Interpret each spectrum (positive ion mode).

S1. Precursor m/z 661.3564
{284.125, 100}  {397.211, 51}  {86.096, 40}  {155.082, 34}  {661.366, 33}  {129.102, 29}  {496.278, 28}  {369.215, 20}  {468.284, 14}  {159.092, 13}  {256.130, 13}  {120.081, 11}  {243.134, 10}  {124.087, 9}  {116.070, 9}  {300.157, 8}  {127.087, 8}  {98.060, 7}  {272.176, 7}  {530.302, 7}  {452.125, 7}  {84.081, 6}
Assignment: Fragments with one fitting formula: 159.092 C10H11N2+, 155.082 C7H11N2O2+, 129.102 C6H13N2O+, 127.087 C6H11N2O+, 124.087 C6H10N3+, 120.081 C8H10N+, 116.070 C5H10NO2+, 86.096 C5H12N+, 84.081 C5H10N+. RT 5.0 min.

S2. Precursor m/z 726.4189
{427.255, 100}[C20H35N4O6+]  {183.149, 15}[C10H19N2O+]  {330.202, 12}[C15H28N3O5+]  {211.144, 11}[C11H19N2O2+]  {86.096, 10}[C5H12N+]  {308.197, 8}[C16H26N3O3+]  {272.176, 6}[C16H22N3O+]  {98.060, 5}[C5H8NO+]
Assignment: Ion C37H56N7O8+, likely [M+H]+ of C37H55N7O8; structure open. A better scan would help confirm this. RT 5.1 min.

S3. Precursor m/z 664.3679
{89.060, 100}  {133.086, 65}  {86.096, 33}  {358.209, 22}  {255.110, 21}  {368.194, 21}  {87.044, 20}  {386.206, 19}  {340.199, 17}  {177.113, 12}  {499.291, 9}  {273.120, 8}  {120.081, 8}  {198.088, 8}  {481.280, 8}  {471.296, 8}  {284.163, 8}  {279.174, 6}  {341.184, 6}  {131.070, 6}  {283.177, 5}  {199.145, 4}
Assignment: Fragments with one fitting formula: 131.070 C6H11O3+, 120.081 C8H10N+, 89.060 C4H9O2+, 87.044 C4H7O2+, 86.096 C5H12N+. RT 5.1 min.

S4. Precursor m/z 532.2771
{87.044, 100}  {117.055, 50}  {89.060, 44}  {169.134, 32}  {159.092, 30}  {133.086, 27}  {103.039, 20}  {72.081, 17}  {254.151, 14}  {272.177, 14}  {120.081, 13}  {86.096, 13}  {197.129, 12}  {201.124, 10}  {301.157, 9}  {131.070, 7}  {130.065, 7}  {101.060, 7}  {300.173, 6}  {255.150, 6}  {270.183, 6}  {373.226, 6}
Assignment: Fragments with one fitting formula: 169.134 C9H17N2O+, 159.092 C10H11N2+, 131.070 C6H11O3+, 130.065 C9H8N+, 120.081 C8H10N+, 117.055 C5H9O3+, 103.039 C4H7O3+, 101.060 C5H9O2+, 89.060 C4H9O2+, 87.044 C4H7O2+, 86.096 C5H12N+, 72.081 C4H10N+. Candidate ion formulas, none certain: C26H38N5O7+, score 0.10. RT 5.1 min.

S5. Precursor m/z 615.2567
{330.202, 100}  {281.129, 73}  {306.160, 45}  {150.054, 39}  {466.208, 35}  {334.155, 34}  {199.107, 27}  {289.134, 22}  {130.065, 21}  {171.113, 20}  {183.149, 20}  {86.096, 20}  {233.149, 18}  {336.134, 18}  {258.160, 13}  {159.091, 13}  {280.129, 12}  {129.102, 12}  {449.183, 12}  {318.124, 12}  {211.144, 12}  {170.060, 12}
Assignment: Fragments with one fitting formula: 171.113 C8H15N2O2+, 159.091 C10H11N2+, 130.065 C9H8N+, 86.096 C5H12N+. RT 5.1 min.

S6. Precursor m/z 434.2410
{181.134, 100}[C10H17N2O+]  {156.077, 47}[C6H10N3O2+]  {120.081, 43}[C8H10N+]  {128.082, 42}[C5H10N3O+]  {434.239, 26}[C21H32N5O5+ precursor]  {287.172, 26}[C12H23N4O4+]  {166.086, 22}[C9H12NO2+]  {209.129, 21}[C11H17N2O2+]  {174.087, 15}[C6H12N3O3+]  {223.156, 15}[C11H19N4O+]  {153.139, 14}[C9H17N2+]  {86.096, 13}[C5H12N+]  {86.060, 11}[C4H8NO+]  {224.139, 10}[C11H18N3O2+]  {215.118, 8}[C13H15N2O+]  {227.139, 7}[C11H19N2O3+]  {182.118, 7}[C10H16NO2+]  {70.065, 6}[C4H8N+]  {111.055, 5}[C5H7N2O+]  {110.071, 5}[C5H8N3+]
Assignment: Ion formula probably C21H32N5O5+. RT 5.1 min.

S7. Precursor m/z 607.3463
{86.096, 100}[C5H12N+]  {301.187, 55}[C13H25N4O4+]  {329.182, 39}[C14H25N4O5+]  {198.087, 37}[C8H12N3O3+]  {143.118, 33}[C7H15N2O+]  {283.177, 32}[C13H23N4O3+]  {279.171, 24}[C15H23N2O3+]  {414.271, 19}[C19H36N5O5+]  {442.265, 17}[C20H36N5O6+]  {141.066, 11}[C6H9N2O2+]  {424.255, 9}[C20H34N5O5+]  {311.172, 9}[C14H23N4O4+]  {396.261, 7}[C19H34N5O4+]  {239.150, 7}[C11H19N4O2+]  {222.124, 7}[C11H16N3O2+]  {75.055, 6}[C2H7N2O+]  {536.282, 5}  {153.066, 5}[C7H9N2O2+]  {423.201, 5}[C22H31O8+]  {120.081, 4}[C8H10N+]  {284.161, 4}[C13H22N3O4+]  {166.086, 4}[C9H12NO2+]
Assignment: Ion formula probably C29H47N6O8+. RT 5.1 min.

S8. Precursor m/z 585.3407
{300.192, 100}[C14H26N3O4+]  {183.149, 61}[C10H19N2O+]  {211.144, 39}[C11H19N2O2+]  {127.087, 16}[C6H11N2O+]  {286.155, 14}[C16H20N3O2+]  {203.139, 11}[C9H19N2O3+]  {258.160, 9}[C15H20N3O+]  {187.087, 7}[C11H11N2O+]  {86.096, 6}[C5H12N+]  {159.092, 4}[C10H11N2+]
Assignment: Ion formula probably C30H45N6O6+. RT 5.1 min.
Chance of each structure for C30H44N6O6 [M+H]+: CCC(C)C1NC(=O)C2CCCN2C(=O)CNC(=O)C(C)NC(=O)C(Cc2ccccc2)NC(=O)C(C(C)C)NC1=O (0.38); something else (0.62)

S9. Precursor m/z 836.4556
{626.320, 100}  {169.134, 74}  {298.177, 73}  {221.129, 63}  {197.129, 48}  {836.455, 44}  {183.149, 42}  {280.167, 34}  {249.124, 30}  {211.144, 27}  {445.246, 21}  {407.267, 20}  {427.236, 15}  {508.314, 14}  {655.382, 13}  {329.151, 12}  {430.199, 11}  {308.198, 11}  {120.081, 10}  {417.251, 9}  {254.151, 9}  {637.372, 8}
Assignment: Fragments with one fitting formula: 169.134 C9H17N2O+, 120.081 C8H10N+. RT 5.2 min.

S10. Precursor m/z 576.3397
{296.197, 100}[C15H26N3O3+]  {86.096, 96}[C5H12N+]  {117.054, 52}[C5H9O3+]  {263.139, 48}[C14H19N2O3+]  {183.113, 45}[C9H15N2O2+]  {116.070, 42}[C5H10NO2+]  {89.059, 37}  {120.081, 32}[C8H10N+]  {133.086, 24}  {233.165, 21}[C14H21N2O+]  {433.282, 19}[C23H37N4O4+]  {201.123, 16}[C9H17N2O3+]  {87.044, 15}[C4H7O2+]  {173.128, 13}[C8H17N2O2+]  {187.144, 12}[C9H19N2O2+]  {461.276, 12}[C24H37N4O5+]  {215.139, 11}[C10H19N2O3+]  {251.176, 10}[C14H23N2O2+]  {314.207, 8}[C15H28N3O4+]  {128.107, 7}[C7H14NO+]  {261.160, 6}[C15H21N2O2+]  {177.112, 6}
Assignment: Ion C29H46N5O7+, likely [M+H]+ of C29H45N5O7; structure open. RT 5.2 min.
Chance of each structure for C29H45N5O7 [M+H]+: CCC(C)C(NC(=O)C(Cc1ccccc1)NC(=O)C(CC(C)C)NC(=O)C(N)CO)C(=O)N1CCCC1C(=O)O (in silico) (0.05); CCC(C)C(NC(=O)C(N)Cc1ccccc1)C(=O)NC(CO)C(=O)NC(C(=O)N1CCCC1C(=O)O)C(C)CC (in silico) (0.03); CC(C)CC(N)C(=O)NC(Cc1ccccc1)C(=O)NC(CC(C)C)C(=O)NC(CO)C(=O)N1CCCC1C(=O)O (in silico) (0.03); something else (0.89)

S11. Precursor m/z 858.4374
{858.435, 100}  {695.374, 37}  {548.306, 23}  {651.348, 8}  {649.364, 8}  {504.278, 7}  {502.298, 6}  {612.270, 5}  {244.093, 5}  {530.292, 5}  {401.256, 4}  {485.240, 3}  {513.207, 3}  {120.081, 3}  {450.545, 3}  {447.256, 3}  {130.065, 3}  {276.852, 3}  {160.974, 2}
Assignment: Fragments with one fitting formula: 130.065 C9H8N+, 120.081 C8H10N+. RT 5.2 min.

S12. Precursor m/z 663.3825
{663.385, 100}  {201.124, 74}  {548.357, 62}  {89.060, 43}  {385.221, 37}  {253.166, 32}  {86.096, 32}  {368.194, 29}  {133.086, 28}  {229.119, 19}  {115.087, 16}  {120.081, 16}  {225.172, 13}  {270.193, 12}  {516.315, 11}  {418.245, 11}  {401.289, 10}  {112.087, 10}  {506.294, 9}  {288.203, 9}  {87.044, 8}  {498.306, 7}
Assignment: Fragments with one fitting formula: 120.081 C8H10N+, 115.087 C5H11N2O+, 112.087 C5H10N3+, 89.060 C4H9O2+, 87.044 C4H7O2+, 86.096 C5H12N+. RT 5.2 min.

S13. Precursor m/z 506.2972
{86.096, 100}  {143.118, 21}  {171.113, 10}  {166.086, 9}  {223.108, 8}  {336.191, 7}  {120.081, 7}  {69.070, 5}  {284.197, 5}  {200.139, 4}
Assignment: Fragments with one fitting formula: 171.113 C8H15N2O2+, 143.118 C7H15N2O+, 120.081 C8H10N+, 86.096 C5H12N+. RT 5.2 min.

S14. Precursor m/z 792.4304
{183.149, 100}[C10H19N2O+]  {792.428, 76}[C41H58N7O9+ precursor]  {217.134, 52}[C13H17N2O+]  {426.204, 51}  {211.144, 49}[C11H19N2O2+]  {483.225, 47}[C25H31N4O6+]  {127.086, 41}[C6H11N2O+]  {302.151, 34}[C16H20N3O3+]  {120.081, 30}[C8H10N+]  {245.129, 30}[C14H17N2O2+]  {582.293, 29}[C30H40N5O7+]  {155.081, 27}[C7H11N2O2+]  {329.150, 22}  {367.234, 15}[C18H31N4O4+]  {373.224, 15}[C20H29N4O3+]  {310.213, 14}[C16H28N3O3+]  {611.359, 13}  {274.156, 10}[C15H20N3O2+]  {401.220, 10}  {86.096, 8}[C5H12N+]  {254.149, 6}[C12H20N3O3+]  {122.072, 5}[C6H8N3+]
Assignment: Ion formula probably C41H58N7O9+. RT 5.2 min.

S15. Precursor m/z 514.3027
{272.176, 100}[C16H22N3O+]  {300.171, 70}[C17H22N3O2+]  {70.065, 42}[C4H8N+]  {215.139, 37}[C10H19N2O3+]  {116.071, 34}[C5H10NO2+]  {255.150, 33}[C16H19N2O+]  {159.092, 32}[C10H11N2+]  {169.134, 28}[C9H17N2O+]  {301.155, 27}[C17H21N2O3+]  {72.081, 24}[C4H10N+]  {399.240, 19}[C22H31N4O3+]  {318.182, 19}[C17H24N3O3+]  {130.065, 14}[C9H8N+]  {197.129, 13}[C10H17N2O2+]  {200.144, 12}[C14H18N+]  {258.160, 11}[C15H20N3O+]  {86.096, 10}[C5H12N+]  {187.087, 9}[C11H11N2O+]  {89.060, 8}  {286.156, 8}[C16H20N3O2+]  {227.154, 7}[C15H19N2+]  {229.155, 6}[C11H21N2O3+]
Assignment: Ion C27H40N5O5+, likely [M+H]+ of C27H39N5O5; structure open. RT 5.3 min.

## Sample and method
Organism: Burkholderia
Acquired on: Orbitrap ID-X
Preparation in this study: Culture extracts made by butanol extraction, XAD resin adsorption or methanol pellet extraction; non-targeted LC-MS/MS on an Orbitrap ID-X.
Sample: genotype: empty vector control; extract: XAD resin; method: Orbitrap ID-X LC-MS/MS
Study: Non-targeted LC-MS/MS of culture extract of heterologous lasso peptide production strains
